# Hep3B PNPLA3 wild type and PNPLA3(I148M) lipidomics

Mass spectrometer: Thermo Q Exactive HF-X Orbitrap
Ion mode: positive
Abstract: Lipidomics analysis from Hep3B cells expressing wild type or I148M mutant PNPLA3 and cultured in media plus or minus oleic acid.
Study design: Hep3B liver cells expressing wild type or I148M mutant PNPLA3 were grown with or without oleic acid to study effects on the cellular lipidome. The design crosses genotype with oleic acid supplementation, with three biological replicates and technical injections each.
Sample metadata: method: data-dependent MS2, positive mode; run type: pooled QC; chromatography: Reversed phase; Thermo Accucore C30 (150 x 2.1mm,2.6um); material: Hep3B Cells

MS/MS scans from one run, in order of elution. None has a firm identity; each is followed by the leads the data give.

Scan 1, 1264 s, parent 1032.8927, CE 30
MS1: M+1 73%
data = [(603.5339, 31), (135.1166, 57, "C10H15+"), (121.1011, 62, "C9H13+"), (109.1013, 53, "C8H13+"), (107.0857, 32, "C8H11+"), (97.1014, 35, "C7H13+"), (95.0858, 100, "C7H11+"), (93.0702, 38, "C7H9+"), (83.0859, 53, "C6H11+"), (81.0703, 81, "C6H9+")]
Ion formula probably C67H118NO6+.

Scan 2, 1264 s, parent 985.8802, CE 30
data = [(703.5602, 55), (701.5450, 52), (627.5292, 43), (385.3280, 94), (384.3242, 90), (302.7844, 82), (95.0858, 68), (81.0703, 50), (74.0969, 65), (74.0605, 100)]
No annotation. The spectrum may be mixed.

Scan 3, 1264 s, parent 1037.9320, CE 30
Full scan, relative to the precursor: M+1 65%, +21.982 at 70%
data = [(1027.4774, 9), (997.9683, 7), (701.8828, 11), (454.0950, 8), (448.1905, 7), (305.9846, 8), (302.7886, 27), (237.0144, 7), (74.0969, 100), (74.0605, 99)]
No confident match or formula.

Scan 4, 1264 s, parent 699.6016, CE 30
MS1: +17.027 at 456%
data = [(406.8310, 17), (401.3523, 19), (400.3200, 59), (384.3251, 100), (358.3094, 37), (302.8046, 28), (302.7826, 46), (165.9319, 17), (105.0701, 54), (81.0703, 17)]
Unassigned.

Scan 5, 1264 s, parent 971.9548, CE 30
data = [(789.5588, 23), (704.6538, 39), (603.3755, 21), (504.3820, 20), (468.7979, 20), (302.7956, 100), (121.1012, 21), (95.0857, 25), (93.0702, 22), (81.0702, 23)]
Unknown. The spectrum may be mixed.

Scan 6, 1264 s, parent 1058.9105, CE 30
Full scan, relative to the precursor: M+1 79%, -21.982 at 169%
data = [(706.2858, 43), (302.7968, 100), (135.1167, 37, "C10H15+"), (133.1008, 37, "C10H13+"), (131.0854, 56, "C10H11+"), (121.1010, 69, "C9H13+"), (109.1014, 40, "C8H13+"), (95.0856, 91, "C7H11+"), (93.0701, 46, "C7H9+"), (81.0702, 52, "C6H9+")]
Ion formula probably C69H120NO6+. (p = 0.57)

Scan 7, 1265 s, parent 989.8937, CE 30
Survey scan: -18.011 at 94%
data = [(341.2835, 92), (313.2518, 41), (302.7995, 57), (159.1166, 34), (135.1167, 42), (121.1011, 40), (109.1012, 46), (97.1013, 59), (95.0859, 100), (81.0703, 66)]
Unknown.

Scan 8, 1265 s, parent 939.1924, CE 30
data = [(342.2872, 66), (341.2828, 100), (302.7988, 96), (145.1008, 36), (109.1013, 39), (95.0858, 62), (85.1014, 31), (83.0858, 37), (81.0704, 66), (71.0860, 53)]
No confident match or formula.

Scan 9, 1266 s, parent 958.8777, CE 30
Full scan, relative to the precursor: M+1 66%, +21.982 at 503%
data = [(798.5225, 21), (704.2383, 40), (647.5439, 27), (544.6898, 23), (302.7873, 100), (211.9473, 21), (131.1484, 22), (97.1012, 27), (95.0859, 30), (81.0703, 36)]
Ion formula probably C61H116NO6+. Much of the strong signal is not assigned to this ion.

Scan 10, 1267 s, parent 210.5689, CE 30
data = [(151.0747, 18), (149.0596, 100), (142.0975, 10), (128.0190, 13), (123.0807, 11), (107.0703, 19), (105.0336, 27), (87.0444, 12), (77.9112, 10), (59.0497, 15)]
No confident match or formula. The spectrum may be mixed.

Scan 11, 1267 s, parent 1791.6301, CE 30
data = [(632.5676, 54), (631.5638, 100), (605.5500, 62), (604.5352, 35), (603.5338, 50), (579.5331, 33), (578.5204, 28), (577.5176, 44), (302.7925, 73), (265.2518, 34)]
Composition C114H216NO12+; not identified further. This ion alone may not settle the call. Much of the strong signal is not assigned to this ion.

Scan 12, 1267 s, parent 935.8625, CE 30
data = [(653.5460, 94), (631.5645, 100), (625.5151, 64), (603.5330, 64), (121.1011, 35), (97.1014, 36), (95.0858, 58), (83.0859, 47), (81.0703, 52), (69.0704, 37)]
No annotation. The spectrum may be mixed.

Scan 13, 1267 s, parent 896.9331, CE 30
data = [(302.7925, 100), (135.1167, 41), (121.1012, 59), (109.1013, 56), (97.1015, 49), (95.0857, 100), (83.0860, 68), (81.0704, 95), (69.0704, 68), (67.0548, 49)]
No annotation.

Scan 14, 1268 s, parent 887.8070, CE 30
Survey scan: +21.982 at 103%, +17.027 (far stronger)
data = [(111.1167, 29, "C8H15+"), (109.1014, 61, "C8H13+"), (97.1014, 53, "C7H13+"), (95.0858, 100, "C7H11+"), (85.1016, 34, "C6H13+"), (83.0858, 61, "C6H11+"), (81.0703, 64, "C6H9+"), (71.0860, 42, "C5H11+"), (69.0704, 40, "C5H9+"), (67.0547, 34, "C5H7+")]
Likely formula C57H106O6 ([M+H]+, ion C57H107O6+). (p = 0.89)

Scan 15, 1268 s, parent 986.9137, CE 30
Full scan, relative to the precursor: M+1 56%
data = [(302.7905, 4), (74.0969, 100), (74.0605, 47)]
No confident match or formula.
